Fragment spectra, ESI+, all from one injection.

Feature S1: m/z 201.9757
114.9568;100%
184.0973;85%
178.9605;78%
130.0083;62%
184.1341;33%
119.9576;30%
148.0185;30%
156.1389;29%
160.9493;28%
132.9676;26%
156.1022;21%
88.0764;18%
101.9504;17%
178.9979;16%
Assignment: No confident match or formula. tR 12.1 min.

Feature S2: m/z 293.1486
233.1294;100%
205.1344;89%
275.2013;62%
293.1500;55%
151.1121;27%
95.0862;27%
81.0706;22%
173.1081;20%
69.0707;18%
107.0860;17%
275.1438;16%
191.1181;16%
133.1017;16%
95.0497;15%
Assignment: Ion C15H21N2O4+, likely [M+H]+ of C15H20N2O4; structure open. tR 12.1 min.
Peak formulas, by exact mass: 69.0707 = C5H9+; 81.0706 = C6H9+; 95.0497 = C6H7O+; 95.0862 = C7H11+; 107.0860 = C8H11+; 133.1017 = C10H13+; 151.1121 = C10H15O+; 173.1081 = C11H13N2+; 191.1181 = C11H15N2O+; 205.1344 = C12H17N2O+ loss of C3H4O3; 233.1294 = C13H17N2O2+ loss of C2H4O2; 293.1500 = C15H21N2O4+ precursor

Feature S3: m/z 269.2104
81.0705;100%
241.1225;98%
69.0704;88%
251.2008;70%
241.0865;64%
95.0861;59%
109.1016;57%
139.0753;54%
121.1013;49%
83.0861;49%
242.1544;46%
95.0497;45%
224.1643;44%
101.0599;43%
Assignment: Losses from the precursor: H2O to 251.2008. Low-mass fragments fit 121.1013 C9H13+, 109.1016 C8H13+, 101.0599 C5H9O2+, 95.0861 C7H11+, 95.0497 C6H7O+, 83.0861 C6H11+, 81.0705 C6H9+, 69.0704 C5H9+. tR 12.1 min.

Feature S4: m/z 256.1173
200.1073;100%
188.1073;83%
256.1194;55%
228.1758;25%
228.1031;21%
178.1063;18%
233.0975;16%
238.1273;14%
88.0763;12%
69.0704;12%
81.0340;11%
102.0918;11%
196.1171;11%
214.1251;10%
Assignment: Low-mass fragments fit 102.0918 C5H12NO+, 88.0763 C4H10NO+, 81.0340 C5H5O+, 69.0704 C5H9+. tR 12.1 min.

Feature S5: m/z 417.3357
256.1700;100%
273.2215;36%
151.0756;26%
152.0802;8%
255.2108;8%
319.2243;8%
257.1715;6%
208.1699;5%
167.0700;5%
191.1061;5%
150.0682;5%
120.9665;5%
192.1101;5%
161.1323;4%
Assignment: Ion C27H45O3+, likely [M+H]+ of C27H44O3; structure open. Some main peaks are unassigned, so the spectrum may be mixed. tR 12.1 min.

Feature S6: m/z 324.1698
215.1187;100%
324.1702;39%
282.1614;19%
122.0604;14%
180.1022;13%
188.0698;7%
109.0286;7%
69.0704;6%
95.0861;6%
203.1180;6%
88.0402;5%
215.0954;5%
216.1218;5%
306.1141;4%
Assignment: Losses from the precursor: C2H2O to 282.1614. Low-mass fragments fit 122.0604 C7H8NO+, 109.0286 C6H5O2+, 95.0861 C7H11+, 88.0402 C3H6NO2+, 69.0704 C5H9+. Formula candidates: C19H22N3O2+ (77% of fragment height). tR 12.1 min.

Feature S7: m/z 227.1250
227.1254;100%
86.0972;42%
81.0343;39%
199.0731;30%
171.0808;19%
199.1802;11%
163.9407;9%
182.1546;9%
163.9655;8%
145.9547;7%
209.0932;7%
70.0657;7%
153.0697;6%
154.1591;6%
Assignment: No annotation. tR 12.1 min.

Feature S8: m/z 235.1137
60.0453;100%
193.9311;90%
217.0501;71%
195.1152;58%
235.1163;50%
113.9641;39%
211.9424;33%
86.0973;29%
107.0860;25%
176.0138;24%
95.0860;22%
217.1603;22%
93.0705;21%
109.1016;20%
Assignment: Low-mass fragments fit 109.1016 C8H13+, 107.0860 C8H11+, 95.0860 C7H11+, 86.0973 C5H12N+. Commonly read as 86.0973 (leucine or isoleucine immonium), though other structures fit. tR 12.1 min.

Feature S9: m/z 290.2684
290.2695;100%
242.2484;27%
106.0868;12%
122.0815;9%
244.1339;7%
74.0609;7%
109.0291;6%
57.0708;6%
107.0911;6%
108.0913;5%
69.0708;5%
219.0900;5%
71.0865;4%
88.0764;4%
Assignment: Ion formula probably C16H36NO3+. tR 12.1 min.
Peak formulas, by exact mass: 57.0708 = C4H9+; 69.0708 = C5H9+; 71.0865 = C5H11+; 74.0609 = C3H8NO+; 88.0764 = C4H10NO+; 106.0868 = C4H12NO2+; 122.0815 = C4H12NO3+; 242.2484 = C15H32NO+ loss of CH4O2; 290.2695 = C16H36NO3+ precursor
Structure candidates for C16H32O3 [M+NH4]+, most likely first: 16-hydroxypalmitic acid, O=C(O)CCCCCCCCCCCCCCCO (9%); hydroxyhexadecanoate, CCCCCCCCCCCCCCC(O)C(=O)O (4%); something else (87%)

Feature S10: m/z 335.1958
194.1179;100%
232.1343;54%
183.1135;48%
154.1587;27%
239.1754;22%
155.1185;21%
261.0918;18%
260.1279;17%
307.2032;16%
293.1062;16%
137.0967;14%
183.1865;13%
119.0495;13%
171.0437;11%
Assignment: Losses from the precursor: CO to 307.2032. Low-mass fragments fit 155.1185 C8H15N2O+, 137.0967 C9H13O+. tR 12.1 min.

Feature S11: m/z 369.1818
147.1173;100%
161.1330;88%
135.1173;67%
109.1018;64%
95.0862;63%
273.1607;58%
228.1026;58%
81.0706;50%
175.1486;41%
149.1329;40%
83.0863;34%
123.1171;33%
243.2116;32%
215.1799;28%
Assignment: Low-mass fragments fit 161.1330 C12H17+, 149.1329 C11H17+, 147.1173 C11H15+, 135.1173 C10H15+, 123.1171 C9H15+, 109.1018 C8H13+, 95.0862 C7H11+, 83.0863 C6H11+, 81.0706 C6H9+. Formula candidates: C21H25N2O4+ (92% of fragment height). tR 12.1 min.

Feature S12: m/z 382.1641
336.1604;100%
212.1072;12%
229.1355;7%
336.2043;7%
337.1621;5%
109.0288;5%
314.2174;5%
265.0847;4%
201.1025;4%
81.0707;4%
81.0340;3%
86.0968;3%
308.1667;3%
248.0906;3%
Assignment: Losses from the precursor: CH2O2 to 336.1604. Low-mass fragments fit 109.0288 C6H5O2+. Formula candidates: C14H28N3O7S+ (69% of fragment height). tR 12.1 min.

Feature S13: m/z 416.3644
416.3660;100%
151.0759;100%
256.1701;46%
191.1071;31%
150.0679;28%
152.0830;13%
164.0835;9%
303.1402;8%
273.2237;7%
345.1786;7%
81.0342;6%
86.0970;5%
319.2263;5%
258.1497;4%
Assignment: Low-mass fragments fit 86.0970 C5H12N+, 81.0342 C5H5O+. tR 12.1 min.

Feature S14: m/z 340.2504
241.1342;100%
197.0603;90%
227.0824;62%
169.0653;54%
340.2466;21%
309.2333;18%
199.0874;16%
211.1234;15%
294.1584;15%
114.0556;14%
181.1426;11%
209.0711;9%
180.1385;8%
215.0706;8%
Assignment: Low-mass fragments fit 114.0556 C5H8NO2+. tR 12.1 min.

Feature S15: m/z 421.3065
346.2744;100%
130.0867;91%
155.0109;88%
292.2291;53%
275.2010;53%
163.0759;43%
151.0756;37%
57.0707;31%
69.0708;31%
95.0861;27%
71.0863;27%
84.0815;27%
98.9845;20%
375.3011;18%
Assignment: Low-mass fragments fit 130.0867 C6H12NO2+, 95.0861 C7H11+, 84.0815 C5H10N+, 71.0863 C5H11+, 69.0708 C5H9+. Commonly read as 84.0815 (lysine or pipecolate immonium), though other structures fit. tR 12.1 min.

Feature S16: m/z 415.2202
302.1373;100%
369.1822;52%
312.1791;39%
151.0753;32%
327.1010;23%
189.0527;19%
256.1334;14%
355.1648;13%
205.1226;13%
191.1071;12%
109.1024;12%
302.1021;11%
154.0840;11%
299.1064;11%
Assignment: Unassigned. tR 12.1 min.

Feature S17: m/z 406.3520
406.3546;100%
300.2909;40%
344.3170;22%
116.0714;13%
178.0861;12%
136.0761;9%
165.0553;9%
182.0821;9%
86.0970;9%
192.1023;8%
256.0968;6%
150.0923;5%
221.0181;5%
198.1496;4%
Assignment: Ion formula probably C22H48NO5+. This spectrum alone may not be enough to confirm it. tR 12.1 min.
Peak formulas, by exact mass: 86.0970 = C5H12N+; 116.0714 = C5H10NO2+; 136.0761 = C8H10NO+; 150.0923 = C9H12NO+; 198.1496 = C11H20NO2+; 300.2909 = C18H38NO2+; 344.3170 = C20H42NO3+ loss of C2H6O2; 406.3546 = C22H48NO5+ precursor
Structure candidates for C22H47NO5 [M+H]+, most likely first: CCCCCCCCCCCCN(CCOCCO)CCOCCOCCO (39%); something else (61%)

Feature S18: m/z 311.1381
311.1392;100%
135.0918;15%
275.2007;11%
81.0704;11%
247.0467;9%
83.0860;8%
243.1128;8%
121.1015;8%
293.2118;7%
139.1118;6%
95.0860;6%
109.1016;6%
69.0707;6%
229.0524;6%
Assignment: Low-mass fragments fit 135.0918 C8H11N2+, 121.1015 C9H13+, 109.1016 C8H13+, 95.0860 C7H11+, 83.0860 C6H11+, 81.0704 C6H9+, 69.0707 C5H9+. tR 12.1 min.

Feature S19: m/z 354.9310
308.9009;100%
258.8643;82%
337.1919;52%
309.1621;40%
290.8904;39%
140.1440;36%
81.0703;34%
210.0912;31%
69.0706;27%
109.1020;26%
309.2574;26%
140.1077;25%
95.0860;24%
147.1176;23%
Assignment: Low-mass fragments fit 147.1176 C11H15+, 140.1440 C9H18N+, 140.1077 C8H14NO+, 109.1020 C8H13+, 95.0860 C7H11+, 81.0703 C6H9+, 69.0706 C5H9+. tR 12.1 min.

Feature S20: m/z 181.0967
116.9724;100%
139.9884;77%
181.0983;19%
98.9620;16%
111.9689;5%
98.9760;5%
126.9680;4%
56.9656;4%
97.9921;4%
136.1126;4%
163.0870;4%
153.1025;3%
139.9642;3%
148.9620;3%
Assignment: Ion formula probably C9H13N2O2+. This spectrum alone may not be enough to confirm it. Some main peaks are unassigned, so the spectrum may be mixed. tR 12.1 min.

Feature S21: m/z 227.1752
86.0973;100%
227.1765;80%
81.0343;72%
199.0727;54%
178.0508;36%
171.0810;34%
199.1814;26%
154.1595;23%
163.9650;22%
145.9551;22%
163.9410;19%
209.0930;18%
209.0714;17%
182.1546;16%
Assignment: Ion formula probably C12H23N2O2+. tR 12.1 min.

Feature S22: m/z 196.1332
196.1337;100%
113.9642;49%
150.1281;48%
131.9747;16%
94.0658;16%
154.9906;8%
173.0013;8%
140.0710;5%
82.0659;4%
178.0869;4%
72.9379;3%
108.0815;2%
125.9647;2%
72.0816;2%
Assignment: Composition C11H18NO2+; not identified further. tR 12.1 min.

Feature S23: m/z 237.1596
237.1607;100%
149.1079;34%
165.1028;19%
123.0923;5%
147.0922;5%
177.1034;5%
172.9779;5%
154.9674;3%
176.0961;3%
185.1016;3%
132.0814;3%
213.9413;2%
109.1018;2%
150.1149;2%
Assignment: Ion formula probably C13H21N2O2+. This ion alone may not settle the call. tR 12.1 min.
Peak formulas, by exact mass: 109.1018 = C8H13+; 123.0923 = C7H11N2+; 132.0814 = C9H10N+; 147.0922 = C9H11N2+ loss of C4H10O2; 149.1079 = C9H13N2+ loss of C4H8O2; 165.1028 = C9H13N2O+ loss of C4H8O; 176.0961 = C10H12N2O+•; 177.1034 = C10H13N2O+ loss of C3H8O; 237.1607 = C13H21N2O2+ precursor

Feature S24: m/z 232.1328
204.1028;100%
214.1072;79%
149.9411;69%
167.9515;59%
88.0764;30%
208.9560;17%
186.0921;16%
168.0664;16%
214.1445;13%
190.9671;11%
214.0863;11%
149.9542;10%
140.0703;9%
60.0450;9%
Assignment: Losses from the precursor: C2H4 to 204.1028, C2H6O to 186.0921. Low-mass fragments fit 88.0764 C4H10NO+, 60.0450 C2H6NO+. tR 12.1 min.

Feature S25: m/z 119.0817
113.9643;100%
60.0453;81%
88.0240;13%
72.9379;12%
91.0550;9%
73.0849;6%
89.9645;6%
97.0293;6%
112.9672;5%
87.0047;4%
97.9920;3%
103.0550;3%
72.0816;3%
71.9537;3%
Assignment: Ion formula probably C4H11N2O2+. This spectrum alone may not be enough to confirm it. Some main peaks are unassigned, so the spectrum may be mixed. tR 12.1 min.

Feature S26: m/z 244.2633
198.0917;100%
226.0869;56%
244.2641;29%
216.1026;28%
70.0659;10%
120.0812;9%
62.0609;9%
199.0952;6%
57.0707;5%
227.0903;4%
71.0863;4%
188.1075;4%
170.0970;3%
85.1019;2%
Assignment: Ion C15H34NO+, likely [M+H]+ of C15H33NO; structure open. tR 12.1 min.

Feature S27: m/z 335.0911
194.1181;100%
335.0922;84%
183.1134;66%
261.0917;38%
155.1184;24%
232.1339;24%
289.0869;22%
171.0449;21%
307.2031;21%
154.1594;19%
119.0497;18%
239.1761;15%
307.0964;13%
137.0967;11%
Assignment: Losses from the precursor: CH2O2 to 289.0869, C2H2O3 to 261.0917. Low-mass fragments fit 155.1184 C8H15N2O+, 137.0967 C9H13O+. Formula candidates: C12H19N2O7S+ (70% of fragment height). tR 12.1 min.

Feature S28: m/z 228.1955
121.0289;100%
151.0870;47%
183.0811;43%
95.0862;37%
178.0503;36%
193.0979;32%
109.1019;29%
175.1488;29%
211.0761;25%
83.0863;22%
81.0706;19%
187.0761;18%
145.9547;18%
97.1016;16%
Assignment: Composition C13H26NO2+; not identified further. tR 12.1 min.

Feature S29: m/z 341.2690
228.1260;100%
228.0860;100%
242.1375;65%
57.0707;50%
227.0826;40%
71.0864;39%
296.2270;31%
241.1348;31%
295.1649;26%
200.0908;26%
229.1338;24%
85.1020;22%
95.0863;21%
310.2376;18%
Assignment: Low-mass fragments fit 95.0863 C7H11+, 85.1020 C6H13+, 71.0864 C5H11+. tR 12.2 min.

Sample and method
Source given for the study: cereal vinegar sediment (food)
Mass spectrometer: Q Exactive HF-X
Preparation in this study: 100 mg sediment extracted with 80% methanol containing 2-chlorophenylalanine, bead grinding, ultrasonication, centrifugation, 0.22 um filtration. Vanquish UHPLC, HSS T3 column, Q Exactive HF-X, positive mode, DDA HCD.
This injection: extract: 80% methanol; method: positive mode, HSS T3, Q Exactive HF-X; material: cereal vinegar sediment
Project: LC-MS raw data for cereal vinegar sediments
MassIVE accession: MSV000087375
